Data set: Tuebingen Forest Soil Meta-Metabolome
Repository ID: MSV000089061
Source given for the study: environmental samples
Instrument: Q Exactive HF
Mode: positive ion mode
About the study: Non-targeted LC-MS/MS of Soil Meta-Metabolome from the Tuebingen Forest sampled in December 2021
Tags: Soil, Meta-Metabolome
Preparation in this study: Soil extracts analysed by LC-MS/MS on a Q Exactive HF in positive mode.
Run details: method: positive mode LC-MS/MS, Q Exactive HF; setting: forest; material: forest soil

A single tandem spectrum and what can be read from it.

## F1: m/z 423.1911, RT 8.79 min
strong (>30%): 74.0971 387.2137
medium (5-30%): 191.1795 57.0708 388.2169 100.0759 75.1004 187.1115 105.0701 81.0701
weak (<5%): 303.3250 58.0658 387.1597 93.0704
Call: By mass alone: 105.0701 C8H9+, 100.0759 C5H10NO+, 81.0701 C6H9+, 74.0971 C4H12N+.
